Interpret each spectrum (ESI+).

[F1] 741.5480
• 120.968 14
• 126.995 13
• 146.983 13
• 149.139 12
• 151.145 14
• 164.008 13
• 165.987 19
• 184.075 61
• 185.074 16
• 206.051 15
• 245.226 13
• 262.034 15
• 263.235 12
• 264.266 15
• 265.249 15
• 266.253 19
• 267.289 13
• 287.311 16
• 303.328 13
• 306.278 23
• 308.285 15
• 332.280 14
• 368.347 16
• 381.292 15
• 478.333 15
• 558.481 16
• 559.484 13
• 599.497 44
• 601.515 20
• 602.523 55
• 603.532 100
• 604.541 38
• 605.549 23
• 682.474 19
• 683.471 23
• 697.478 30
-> Losses from the precursor: C3H9N to 682.474. By mass alone: 149.139 C5H17N4O+. Formula: undetermined. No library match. Retention time: 558 s.

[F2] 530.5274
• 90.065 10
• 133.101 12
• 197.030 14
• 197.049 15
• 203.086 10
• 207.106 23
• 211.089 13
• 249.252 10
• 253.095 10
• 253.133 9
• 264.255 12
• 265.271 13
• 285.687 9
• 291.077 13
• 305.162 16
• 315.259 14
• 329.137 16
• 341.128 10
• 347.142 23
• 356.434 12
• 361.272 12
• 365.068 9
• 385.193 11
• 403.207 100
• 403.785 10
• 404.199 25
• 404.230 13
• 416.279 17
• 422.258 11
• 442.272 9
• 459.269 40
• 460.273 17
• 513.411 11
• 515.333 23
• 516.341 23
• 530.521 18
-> Best ion formula, uncertain: C34H69NNaO+. This ion alone may not settle the call. Much of the strong signal is not assigned to this ion. Retention time: 572 s.

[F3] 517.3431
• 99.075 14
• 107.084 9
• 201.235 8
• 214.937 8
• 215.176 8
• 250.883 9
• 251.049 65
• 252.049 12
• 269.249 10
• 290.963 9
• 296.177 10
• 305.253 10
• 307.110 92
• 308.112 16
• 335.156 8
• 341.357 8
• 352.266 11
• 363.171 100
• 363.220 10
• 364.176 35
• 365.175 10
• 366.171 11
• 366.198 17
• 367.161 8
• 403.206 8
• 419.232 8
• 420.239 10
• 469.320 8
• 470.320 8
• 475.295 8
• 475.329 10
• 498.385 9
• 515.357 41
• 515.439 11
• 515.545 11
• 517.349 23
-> Composition C31H50O4P+; not identified further. A better scan would help confirm this. Retention time: 621 s.

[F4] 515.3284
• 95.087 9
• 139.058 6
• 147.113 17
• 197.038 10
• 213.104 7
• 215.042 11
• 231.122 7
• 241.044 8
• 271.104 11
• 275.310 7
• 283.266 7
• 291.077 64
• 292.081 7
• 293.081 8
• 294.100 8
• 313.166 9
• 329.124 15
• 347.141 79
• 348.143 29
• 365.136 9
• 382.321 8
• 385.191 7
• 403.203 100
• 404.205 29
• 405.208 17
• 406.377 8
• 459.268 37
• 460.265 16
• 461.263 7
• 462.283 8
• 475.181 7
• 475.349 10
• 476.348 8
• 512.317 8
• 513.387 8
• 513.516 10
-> Best ion formula, uncertain: C31H48O4P+. A better scan would help confirm this. (p = 0.72). Retention time: 573 s.
Peak formulas, by exact mass: 459.268 C27H40O4P+ (C4H8 lost) | 403.203 C23H32O4P+ | 385.191 C23H30O3P+ | 347.141 C19H24O4P+ | 291.077 C15H16O4P+

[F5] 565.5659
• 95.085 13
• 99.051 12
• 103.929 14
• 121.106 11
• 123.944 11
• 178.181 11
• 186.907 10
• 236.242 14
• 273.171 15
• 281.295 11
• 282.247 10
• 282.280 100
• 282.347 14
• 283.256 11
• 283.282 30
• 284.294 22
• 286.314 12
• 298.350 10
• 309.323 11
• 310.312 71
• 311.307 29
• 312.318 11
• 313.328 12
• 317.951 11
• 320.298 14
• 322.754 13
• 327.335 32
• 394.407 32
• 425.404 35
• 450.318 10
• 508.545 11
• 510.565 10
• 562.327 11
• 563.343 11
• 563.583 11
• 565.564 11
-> Composition C36H73N2O2+; not identified further. A better scan would help confirm this. Retention time: 609 s.

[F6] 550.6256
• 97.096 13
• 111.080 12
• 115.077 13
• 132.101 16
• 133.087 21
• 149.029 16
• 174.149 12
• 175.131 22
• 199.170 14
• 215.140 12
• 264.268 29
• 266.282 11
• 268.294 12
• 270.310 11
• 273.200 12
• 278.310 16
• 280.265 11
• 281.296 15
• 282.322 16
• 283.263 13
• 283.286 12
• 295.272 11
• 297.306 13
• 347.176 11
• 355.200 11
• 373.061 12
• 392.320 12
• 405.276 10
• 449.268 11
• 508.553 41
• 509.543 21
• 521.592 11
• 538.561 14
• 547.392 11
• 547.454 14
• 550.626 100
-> Best ion formula, uncertain: C38H80N+. A better scan would help confirm this. Much of the strong signal is not assigned to this ion. Retention time: 608 s.

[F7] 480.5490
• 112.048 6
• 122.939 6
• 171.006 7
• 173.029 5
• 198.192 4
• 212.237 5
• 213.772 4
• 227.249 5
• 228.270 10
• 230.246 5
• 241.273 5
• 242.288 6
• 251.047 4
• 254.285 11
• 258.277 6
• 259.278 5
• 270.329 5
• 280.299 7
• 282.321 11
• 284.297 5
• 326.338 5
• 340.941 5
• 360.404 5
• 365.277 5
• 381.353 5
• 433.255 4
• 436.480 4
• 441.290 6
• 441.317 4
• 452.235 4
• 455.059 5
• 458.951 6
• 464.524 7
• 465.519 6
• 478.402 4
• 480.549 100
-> Best ion formula, uncertain: C33H70N+. A better scan would help confirm this. Retention time: 614 s.

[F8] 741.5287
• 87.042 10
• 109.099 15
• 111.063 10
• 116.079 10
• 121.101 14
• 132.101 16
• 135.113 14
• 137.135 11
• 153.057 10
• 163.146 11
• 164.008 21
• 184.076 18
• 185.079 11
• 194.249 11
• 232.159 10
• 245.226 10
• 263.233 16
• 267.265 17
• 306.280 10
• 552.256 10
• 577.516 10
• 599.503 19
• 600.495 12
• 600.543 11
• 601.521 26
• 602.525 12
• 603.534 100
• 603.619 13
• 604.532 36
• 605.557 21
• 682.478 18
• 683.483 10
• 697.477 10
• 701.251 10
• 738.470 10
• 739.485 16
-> Tentatively the lipid PE 36:4 (C41H74NO8P, [M+H]+). What was isolated is the M+1 isotope of that ion. (p = 0.65). Retention time: 572 s.

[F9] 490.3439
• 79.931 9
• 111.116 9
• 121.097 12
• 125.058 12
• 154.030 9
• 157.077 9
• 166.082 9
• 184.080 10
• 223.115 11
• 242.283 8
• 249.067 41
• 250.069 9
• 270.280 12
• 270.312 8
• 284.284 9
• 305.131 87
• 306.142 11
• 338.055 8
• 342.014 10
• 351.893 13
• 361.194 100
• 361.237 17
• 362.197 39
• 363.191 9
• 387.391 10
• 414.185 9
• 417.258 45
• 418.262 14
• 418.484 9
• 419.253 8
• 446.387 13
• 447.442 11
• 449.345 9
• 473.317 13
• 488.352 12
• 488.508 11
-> Composition C31H44N3O2+; not identified further. A better scan would help confirm this. (p = 0.92). Retention time: 588 s.
Peak formulas, by exact mass: 473.317 C31H41N2O2+ (NH3 lost) | 361.194 C23H25N2O2+ | 305.131 C19H17N2O2+ | 270.280 C17H36NO+ | 249.067 C15H9N2O2+ | 242.283 C16H36N+ | 157.077 C10H9N2+ | 121.097 C4H13N2O2+ | 111.116 C8H15+

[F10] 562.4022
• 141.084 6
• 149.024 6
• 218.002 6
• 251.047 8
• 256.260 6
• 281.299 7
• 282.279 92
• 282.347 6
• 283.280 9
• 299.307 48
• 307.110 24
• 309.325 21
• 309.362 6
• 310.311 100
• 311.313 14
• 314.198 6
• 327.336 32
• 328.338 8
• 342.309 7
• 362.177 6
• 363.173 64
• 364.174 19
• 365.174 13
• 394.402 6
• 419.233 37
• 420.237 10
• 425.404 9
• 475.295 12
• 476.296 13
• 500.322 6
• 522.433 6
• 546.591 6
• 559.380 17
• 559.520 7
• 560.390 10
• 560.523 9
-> Best ion formula, uncertain: C33H57NO4P+. (p = 0.52). Retention time: 621 s.
Possible structures for C33H53O4P [M+NH4]+ (probability): bis(2,4-ditert-butylphenyl) pentyl phosphate, CCCCCOP(=O)(Oc1ccc(C(C)(C)C)cc1C(C)(C)C)Oc1ccc(C(C)(C)C)cc1C(C)(C)C, p=0.12 | something else, p=0.88
Peak formulas, by exact mass: 476.296 C27H43NO4P+ (C6H14 lost) | 475.295 C28H44O4P+ (C5H13N lost) | 419.233 C24H36O4P+ | 394.402 C26H52NO+ | 363.173 C20H28O4P+ | 310.311 C20H40NO+ | 282.279 C18H36NO+

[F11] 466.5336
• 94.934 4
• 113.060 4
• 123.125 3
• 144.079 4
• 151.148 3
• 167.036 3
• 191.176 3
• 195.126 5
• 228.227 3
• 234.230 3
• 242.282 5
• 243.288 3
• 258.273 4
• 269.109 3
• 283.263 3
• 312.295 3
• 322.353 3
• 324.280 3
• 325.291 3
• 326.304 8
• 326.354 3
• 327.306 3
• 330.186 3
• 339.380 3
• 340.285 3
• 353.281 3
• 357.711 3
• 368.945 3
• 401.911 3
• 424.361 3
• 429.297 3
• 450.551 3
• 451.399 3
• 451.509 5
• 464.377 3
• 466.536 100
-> Best ion formula, uncertain: C32H68N+. A better scan would help confirm this. Retention time: 621 s.

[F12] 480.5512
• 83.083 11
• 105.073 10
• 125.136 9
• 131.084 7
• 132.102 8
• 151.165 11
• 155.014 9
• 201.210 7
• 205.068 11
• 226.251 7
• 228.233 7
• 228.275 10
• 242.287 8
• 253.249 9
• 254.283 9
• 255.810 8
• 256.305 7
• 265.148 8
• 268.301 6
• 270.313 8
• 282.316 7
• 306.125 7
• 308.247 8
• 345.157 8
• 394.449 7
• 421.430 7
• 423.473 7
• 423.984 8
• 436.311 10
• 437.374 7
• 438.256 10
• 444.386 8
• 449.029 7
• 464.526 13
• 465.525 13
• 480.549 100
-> Best ion formula, uncertain: C33H70N+. Retention time: 580 s.

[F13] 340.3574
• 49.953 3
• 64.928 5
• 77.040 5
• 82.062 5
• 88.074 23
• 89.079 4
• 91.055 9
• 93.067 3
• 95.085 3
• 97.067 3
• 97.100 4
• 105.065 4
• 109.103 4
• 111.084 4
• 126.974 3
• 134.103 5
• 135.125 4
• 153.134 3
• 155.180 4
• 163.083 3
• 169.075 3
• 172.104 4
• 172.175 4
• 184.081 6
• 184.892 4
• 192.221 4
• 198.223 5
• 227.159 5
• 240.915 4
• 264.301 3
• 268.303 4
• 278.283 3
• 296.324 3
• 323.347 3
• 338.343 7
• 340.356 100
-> Best ion formula, uncertain: C22H46NO+. A better scan would help confirm this. Retention time: 611 s.

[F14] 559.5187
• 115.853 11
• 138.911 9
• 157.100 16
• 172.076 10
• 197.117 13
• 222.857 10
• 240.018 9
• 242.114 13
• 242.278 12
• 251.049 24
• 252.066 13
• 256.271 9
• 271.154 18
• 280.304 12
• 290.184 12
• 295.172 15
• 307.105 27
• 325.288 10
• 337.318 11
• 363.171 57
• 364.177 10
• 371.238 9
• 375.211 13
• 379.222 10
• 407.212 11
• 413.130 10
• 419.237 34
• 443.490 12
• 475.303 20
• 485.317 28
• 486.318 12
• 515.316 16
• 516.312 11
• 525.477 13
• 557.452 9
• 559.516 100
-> Best ion formula, uncertain: C34H68N2NaO2+. This ion alone may not settle the call. Much of the strong signal is not assigned to this ion. Retention time: 623 s.

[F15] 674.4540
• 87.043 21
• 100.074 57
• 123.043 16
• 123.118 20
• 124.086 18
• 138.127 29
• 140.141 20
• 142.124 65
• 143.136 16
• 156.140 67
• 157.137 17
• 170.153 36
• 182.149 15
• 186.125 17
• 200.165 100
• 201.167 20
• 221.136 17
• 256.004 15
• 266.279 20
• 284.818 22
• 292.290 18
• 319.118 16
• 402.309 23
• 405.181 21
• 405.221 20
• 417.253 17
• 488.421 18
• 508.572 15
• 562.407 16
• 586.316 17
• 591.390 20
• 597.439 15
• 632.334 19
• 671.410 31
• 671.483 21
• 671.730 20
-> By mass alone: 156.140 C9H18NO+, 123.118 C9H15+, 87.043 C4H7O2+. Formula: undetermined. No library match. Retention time: 602 s.

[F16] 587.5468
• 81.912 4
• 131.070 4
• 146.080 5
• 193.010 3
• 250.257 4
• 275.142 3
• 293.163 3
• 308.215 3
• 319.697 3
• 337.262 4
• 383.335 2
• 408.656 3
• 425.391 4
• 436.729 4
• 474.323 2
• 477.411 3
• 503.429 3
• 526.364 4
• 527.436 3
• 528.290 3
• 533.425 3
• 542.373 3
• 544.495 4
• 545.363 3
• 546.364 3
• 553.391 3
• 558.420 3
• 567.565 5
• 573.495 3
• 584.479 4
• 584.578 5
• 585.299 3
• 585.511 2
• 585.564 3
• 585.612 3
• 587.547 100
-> Best ion formula, uncertain: C36H72N2NaO2+. This ion alone may not settle the call. Retention time: 617 s.

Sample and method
Organism listed for the study: Homo sapiens
Instrument: maXis
Preparation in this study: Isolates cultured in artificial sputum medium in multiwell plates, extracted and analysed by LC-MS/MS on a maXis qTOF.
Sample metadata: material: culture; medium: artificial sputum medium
Title: CF Strains ASM Media
MassIVE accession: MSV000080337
